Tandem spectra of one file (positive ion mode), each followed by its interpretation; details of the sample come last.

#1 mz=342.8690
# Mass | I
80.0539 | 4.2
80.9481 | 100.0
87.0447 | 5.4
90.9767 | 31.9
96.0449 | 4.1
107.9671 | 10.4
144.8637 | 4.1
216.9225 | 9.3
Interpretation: Reads as inorganic or metal-containing ion. Confidence 0.80. RT = 481 s

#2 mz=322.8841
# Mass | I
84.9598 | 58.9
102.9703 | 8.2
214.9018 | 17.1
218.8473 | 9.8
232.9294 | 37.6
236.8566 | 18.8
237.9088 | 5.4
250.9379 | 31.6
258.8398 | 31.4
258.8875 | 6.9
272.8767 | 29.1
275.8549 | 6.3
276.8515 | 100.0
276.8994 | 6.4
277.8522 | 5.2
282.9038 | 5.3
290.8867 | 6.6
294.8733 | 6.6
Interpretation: Reads as inorganic or metal-containing ion. Confidence 0.80. RT = 498 s

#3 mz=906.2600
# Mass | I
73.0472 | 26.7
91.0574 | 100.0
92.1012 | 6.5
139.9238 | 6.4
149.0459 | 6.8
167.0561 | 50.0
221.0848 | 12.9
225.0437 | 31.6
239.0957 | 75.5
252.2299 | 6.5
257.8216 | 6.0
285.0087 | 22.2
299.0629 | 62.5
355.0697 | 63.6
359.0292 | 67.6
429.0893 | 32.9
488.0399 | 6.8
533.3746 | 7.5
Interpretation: Reads as siloxane background ion. Confidence 0.95. RT = 397 s

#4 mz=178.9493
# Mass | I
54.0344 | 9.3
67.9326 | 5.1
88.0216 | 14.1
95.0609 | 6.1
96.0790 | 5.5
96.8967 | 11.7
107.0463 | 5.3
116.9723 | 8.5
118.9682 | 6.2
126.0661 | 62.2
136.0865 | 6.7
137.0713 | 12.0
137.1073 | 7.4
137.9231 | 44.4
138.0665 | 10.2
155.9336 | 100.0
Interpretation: No confident formula. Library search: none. RT = 385 s

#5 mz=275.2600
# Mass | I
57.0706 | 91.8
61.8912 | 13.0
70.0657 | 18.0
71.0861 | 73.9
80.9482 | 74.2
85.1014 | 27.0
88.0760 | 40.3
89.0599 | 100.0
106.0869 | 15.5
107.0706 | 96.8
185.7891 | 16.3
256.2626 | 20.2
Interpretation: Small ions: 107.0706 C4H11O3+, 89.0599 C4H9O2+, 85.1014 C6H13+, 71.0861 C5H11+, 70.0657 C4H8N+, 57.0706 C4H9+. Possible markers: 89.0599 (polyethylene glycol unit), 70.0657 (proline immonium). No confident formula. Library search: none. RT = 299 s

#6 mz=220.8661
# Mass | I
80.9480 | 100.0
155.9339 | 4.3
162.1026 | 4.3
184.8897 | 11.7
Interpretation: Reads as inorganic or metal-containing ion. Confidence 0.80. RT = 336 s

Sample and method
Instrument: Q Exactive
Preparation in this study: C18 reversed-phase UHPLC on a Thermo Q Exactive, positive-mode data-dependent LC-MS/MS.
Material: standard mix
Method: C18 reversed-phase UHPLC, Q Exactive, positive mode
Run type: standard
Title: EMP 500 Metabolomics
